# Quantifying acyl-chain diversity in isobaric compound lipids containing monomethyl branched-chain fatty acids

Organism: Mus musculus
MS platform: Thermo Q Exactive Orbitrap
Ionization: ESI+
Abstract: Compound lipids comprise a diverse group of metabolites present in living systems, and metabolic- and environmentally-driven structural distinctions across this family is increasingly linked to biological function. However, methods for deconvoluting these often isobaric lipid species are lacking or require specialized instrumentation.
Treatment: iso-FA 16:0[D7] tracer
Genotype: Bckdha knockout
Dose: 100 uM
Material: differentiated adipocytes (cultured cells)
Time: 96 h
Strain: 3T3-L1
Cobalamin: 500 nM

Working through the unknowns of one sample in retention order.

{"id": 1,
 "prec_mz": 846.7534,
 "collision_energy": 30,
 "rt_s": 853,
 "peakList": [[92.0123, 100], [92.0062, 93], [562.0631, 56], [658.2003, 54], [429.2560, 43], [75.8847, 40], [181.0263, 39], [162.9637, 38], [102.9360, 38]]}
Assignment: Ion formula probably C53H100NO6+. Much of the strong signal is not assigned to this ion.

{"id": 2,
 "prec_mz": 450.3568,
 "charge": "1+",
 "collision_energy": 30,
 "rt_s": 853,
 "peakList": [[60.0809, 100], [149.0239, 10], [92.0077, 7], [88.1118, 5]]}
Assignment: Ion formula C27H48NO4+; adduct and structure open. This scan alone may not settle the call. (p = 0.95).
Fragment ions: m/z 88.1118 C5H14N+ | m/z 60.0809 C3H10N+

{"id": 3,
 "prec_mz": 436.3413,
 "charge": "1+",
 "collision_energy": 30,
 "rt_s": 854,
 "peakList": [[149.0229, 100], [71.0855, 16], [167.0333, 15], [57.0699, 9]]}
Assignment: Likely formula C26H42O4 ([M+NH4]+, ion C26H46NO4+). Likely class: Benzene and substituted derivatives. (p = 0.93).
Chance of each structure for C26H42O4 [M+NH4]+: Dinonyl phthalate, CCCCCCCCCOC(=O)c1ccccc1C(=O)OCCCCCCCCC: 0.11 | Octyl decyl phthalate, CCCCCCCCCCOC(=O)c1ccccc1C(=O)OCCCCCCCC: 0.05 | 1-O-heptyl 2-O-undecyl benzene-1,2-dicarboxylate, CCCCCCCCCCCOC(=O)c1ccccc1C(=O)OCCCCCCC: 0.04 | bis(2-ethylheptyl) benzene-1,2-dicarboxylate, CCCCCC(CC)COC(=O)c1ccccc1C(=O)OCC(CC)CCCCC: 0.03 | none of these: 0.77
Fragment ions: m/z 167.0333 C8H7O4+ | m/z 149.0229 C8H5O3+ | m/z 71.0855 C5H11+ | m/z 57.0699 C4H9+

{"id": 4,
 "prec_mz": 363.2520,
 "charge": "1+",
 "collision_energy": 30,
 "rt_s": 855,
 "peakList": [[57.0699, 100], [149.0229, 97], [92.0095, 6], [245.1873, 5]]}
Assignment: Likely formula C22H34O4 ([M+H]+, ion C22H35O4+). Likely class: Benzene and substituted derivatives. (p = 0.72).
Chance of each structure for C22H34O4 [M+H]+: Diisoheptyl phthalate, CC(C)CCCCOC(=O)c1ccccc1C(=O)OCCCCC(C)C: 0.23 | Diheptyl phthalate, CCCCCCCOC(=O)c1ccccc1C(=O)OCCCCCCC: 0.18 | none of these: 0.59
Fragment ions: m/z 149.0229 C8H5O3+ | m/z 57.0699 C4H9+

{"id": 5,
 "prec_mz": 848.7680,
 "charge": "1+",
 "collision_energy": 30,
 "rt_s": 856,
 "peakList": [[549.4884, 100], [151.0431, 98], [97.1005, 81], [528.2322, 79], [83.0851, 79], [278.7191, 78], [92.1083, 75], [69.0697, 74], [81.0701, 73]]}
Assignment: Ion formula probably C53H102NO6+.

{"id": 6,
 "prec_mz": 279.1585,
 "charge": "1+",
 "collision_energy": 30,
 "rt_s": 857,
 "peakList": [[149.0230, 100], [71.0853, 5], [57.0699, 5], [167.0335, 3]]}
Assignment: Tentatively MEHP, CCCCC(CC)COC(=O)c1ccccc1C(=O)O (C16H22O4, [M+H]+). Likely class: Benzene and substituted derivatives. (p = 0.66).
Chance of each structure for C16H22O4 [M+H]+: MEHP, CCCCC(CC)COC(=O)c1ccccc1C(=O)O: 0.66 | Octyl hydrogen phthalate, CCCCCCCCOC(=O)c1ccccc1C(=O)O: 0.04 | none of these: 0.30
Fragment ions: m/z 149.0230 C8H5O3+ | m/z 71.0853 C5H11+ | m/z 57.0699 C4H9+

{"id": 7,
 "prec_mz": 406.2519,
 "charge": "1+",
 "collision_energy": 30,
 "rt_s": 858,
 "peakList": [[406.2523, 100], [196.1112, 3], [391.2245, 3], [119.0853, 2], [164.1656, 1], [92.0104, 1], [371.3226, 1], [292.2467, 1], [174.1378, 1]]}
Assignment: Tentatively diAMS, CC(C)(c1ccccc1)c1ccc(Nc2ccc(C(C)(C)c3ccccc3)cc2)cc1 (C30H31N, [M+H]+).

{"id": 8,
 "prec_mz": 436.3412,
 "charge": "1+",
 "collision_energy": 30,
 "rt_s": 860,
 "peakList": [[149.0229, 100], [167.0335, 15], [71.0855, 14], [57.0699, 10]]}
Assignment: Likely formula C26H42O4 ([M+NH4]+, ion C26H46NO4+). Likely class: Benzene and substituted derivatives. (p = 0.93).
Chance of each structure for C26H42O4 [M+NH4]+: Dinonyl phthalate, CCCCCCCCCOC(=O)c1ccccc1C(=O)OCCCCCCCCC: 0.11 | Octyl decyl phthalate, CCCCCCCCCCOC(=O)c1ccccc1C(=O)OCCCCCCCC: 0.05 | 1-O-heptyl 2-O-undecyl benzene-1,2-dicarboxylate, CCCCCCCCCCCOC(=O)c1ccccc1C(=O)OCCCCCCC: 0.04 | bis(2-ethylheptyl) benzene-1,2-dicarboxylate, CCCCCC(CC)COC(=O)c1ccccc1C(=O)OCC(CC)CCCCC: 0.03 | none of these: 0.77
Fragment ions: m/z 167.0335 C8H7O4+ | m/z 149.0229 C8H5O3+ | m/z 71.0855 C5H11+ | m/z 57.0699 C4H9+

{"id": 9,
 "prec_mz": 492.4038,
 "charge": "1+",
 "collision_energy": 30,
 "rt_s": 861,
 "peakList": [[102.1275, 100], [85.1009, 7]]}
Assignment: Ion formula probably C30H54NO4+. (p = 0.81).
Fragment ions: m/z 85.1009 C6H13+

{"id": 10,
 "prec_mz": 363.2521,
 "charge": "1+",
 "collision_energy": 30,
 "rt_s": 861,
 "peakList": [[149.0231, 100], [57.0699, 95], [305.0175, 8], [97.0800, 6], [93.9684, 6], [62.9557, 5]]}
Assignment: Tentatively Diheptyl phthalate, CCCCCCCOC(=O)c1ccccc1C(=O)OCCCCCCC or a related isomer (C22H34O4, [M+H]+). Likely class: Benzene and substituted derivatives. (p = 0.63).
Chance of each structure for C22H34O4 [M+H]+: Diisoheptyl phthalate, CC(C)CCCCOC(=O)c1ccccc1C(=O)OCCCCC(C)C: 0.27 | Diheptyl phthalate, CCCCCCCOC(=O)c1ccccc1C(=O)OCCCCCCC: 0.17 | none of these: 0.56
Fragment ions: m/z 149.0231 C8H5O3+ | m/z 57.0699 C4H9+

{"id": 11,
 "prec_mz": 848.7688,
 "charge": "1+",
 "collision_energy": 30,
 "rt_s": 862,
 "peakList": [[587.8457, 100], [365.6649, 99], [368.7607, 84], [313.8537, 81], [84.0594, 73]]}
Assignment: Ion formula probably C53H102NO6+. Much of the strong signal is not assigned to this ion.

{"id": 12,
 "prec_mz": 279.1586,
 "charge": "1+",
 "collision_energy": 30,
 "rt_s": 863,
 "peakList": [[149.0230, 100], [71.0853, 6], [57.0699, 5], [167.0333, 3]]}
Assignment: Tentatively MEHP, CCCCC(CC)COC(=O)c1ccccc1C(=O)O (C16H22O4, [M+H]+). Likely class: Benzene and substituted derivatives. (p = 0.66).
Chance of each structure for C16H22O4 [M+H]+: MEHP, CCCCC(CC)COC(=O)c1ccccc1C(=O)O: 0.66 | Octyl hydrogen phthalate, CCCCCCCCOC(=O)c1ccccc1C(=O)O: 0.04 | none of these: 0.30
Fragment ions: m/z 149.0230 C8H5O3+ | m/z 71.0853 C5H11+ | m/z 57.0699 C4H9+

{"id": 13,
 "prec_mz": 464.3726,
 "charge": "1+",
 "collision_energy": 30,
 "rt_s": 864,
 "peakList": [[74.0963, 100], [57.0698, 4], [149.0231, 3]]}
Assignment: Ion formula probably C28H50NO4+. (p = 0.78).
Fragment ions: m/z 74.0963 C4H12N+

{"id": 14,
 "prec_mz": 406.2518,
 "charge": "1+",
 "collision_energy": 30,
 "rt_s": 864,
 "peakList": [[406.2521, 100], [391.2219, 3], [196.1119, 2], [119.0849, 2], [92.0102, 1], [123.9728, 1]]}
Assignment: Ion formula C30H32N+; adduct and structure open.

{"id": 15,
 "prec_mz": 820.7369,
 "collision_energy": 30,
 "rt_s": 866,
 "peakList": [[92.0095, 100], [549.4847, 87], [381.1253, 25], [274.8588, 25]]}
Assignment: Ion formula probably C51H98NO6+.
Fragment ions: m/z 549.4847 C35H65O4+

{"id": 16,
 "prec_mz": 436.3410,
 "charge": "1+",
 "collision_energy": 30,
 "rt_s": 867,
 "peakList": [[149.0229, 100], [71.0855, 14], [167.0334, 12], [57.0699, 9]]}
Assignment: Likely formula C26H42O4 ([M+NH4]+, ion C26H46NO4+). Likely class: Benzene and substituted derivatives. (p = 0.93).
Chance of each structure for C26H42O4 [M+NH4]+: Dinonyl phthalate, CCCCCCCCCOC(=O)c1ccccc1C(=O)OCCCCCCCCC: 0.11 | Octyl decyl phthalate, CCCCCCCCCCOC(=O)c1ccccc1C(=O)OCCCCCCCC: 0.05 | 1-O-heptyl 2-O-undecyl benzene-1,2-dicarboxylate, CCCCCCCCCCCOC(=O)c1ccccc1C(=O)OCCCCCCC: 0.04 | bis(2-ethylheptyl) benzene-1,2-dicarboxylate, CCCCCC(CC)COC(=O)c1ccccc1C(=O)OCC(CC)CCCCC: 0.03 | none of these: 0.77
Fragment ions: m/z 167.0334 C8H7O4+ | m/z 149.0229 C8H5O3+ | m/z 71.0855 C5H11+ | m/z 57.0699 C4H9+

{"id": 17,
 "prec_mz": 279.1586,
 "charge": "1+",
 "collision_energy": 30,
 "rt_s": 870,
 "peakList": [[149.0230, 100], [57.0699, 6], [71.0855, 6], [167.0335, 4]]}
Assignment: Tentatively MEHP, CCCCC(CC)COC(=O)c1ccccc1C(=O)O (C16H22O4, [M+H]+). Likely class: Benzene and substituted derivatives. (p = 0.66).
Chance of each structure for C16H22O4 [M+H]+: MEHP, CCCCC(CC)COC(=O)c1ccccc1C(=O)O: 0.66 | Octyl hydrogen phthalate, CCCCCCCCOC(=O)c1ccccc1C(=O)O: 0.04 | none of these: 0.30
Fragment ions: m/z 149.0230 C8H5O3+ | m/z 71.0855 C5H11+ | m/z 57.0699 C4H9+

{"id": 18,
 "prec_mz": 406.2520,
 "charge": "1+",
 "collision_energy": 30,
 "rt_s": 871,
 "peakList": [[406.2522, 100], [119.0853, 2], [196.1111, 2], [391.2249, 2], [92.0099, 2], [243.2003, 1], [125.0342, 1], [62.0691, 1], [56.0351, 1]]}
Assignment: Ion formula C30H32N+; adduct and structure open. This scan alone may not settle the call.

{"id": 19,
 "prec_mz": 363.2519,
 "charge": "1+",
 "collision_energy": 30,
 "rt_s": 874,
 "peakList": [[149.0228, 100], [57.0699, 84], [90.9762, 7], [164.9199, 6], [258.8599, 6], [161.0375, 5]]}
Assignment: Likely formula C22H34O4 ([M+H]+, ion C22H35O4+). Likely class: Benzene and substituted derivatives. (p = 0.72).
Chance of each structure for C22H34O4 [M+H]+: Diisoheptyl phthalate, CC(C)CCCCOC(=O)c1ccccc1C(=O)OCCCCC(C)C: 0.23 | Diheptyl phthalate, CCCCCCCOC(=O)c1ccccc1C(=O)OCCCCCCC: 0.18 | none of these: 0.59
Fragment ions: m/z 149.0228 C8H5O3+ | m/z 57.0699 C4H9+

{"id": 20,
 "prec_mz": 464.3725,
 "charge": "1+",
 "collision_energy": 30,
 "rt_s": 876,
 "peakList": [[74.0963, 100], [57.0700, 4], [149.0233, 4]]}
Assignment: Ion formula probably C28H50NO4+. (p = 0.78).
Fragment ions: m/z 74.0963 C4H12N+ | m/z 57.0700 C4H9+

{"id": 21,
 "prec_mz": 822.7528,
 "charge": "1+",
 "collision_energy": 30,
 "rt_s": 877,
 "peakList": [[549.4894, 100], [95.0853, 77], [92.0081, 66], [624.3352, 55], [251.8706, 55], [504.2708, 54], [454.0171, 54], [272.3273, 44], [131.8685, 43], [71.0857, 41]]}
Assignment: Ion formula probably C51H100NO6+. Much of the strong signal is not assigned to this ion.

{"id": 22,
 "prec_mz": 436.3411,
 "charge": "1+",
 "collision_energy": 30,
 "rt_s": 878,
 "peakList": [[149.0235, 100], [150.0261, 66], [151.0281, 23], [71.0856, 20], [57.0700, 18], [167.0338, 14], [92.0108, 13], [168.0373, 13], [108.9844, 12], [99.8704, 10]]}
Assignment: [M+NH4]+ of C26H42O4; probably Diisononyl phthalate, CC(C)CCCCCCOC(=O)c1ccccc1C(=O)OCCCCCCC(C)C or a near isomer. Likely class: Benzene and substituted derivatives. (p = 0.80).
Chance of each structure for C26H42O4 [M+NH4]+: Diisononyl phthalate, CC(C)CCCCCCOC(=O)c1ccccc1C(=O)OCCCCCCC(C)C: 0.37 | Bis(3,5,5-trimethylhexyl) phthalate, CC(CCOC(=O)c1ccccc1C(=O)OCCC(C)CC(C)(C)C)CC(C)(C)C: 0.06 | Dinonyl phthalate, CCCCCCCCCOC(=O)c1ccccc1C(=O)OCCCCCCCCC: 0.04 | none of these: 0.53
Fragment ions: m/z 167.0338 C8H7O4+ | m/z 149.0235 C8H5O3+ | m/z 71.0856 C5H11+ | m/z 57.0700 C4H9+
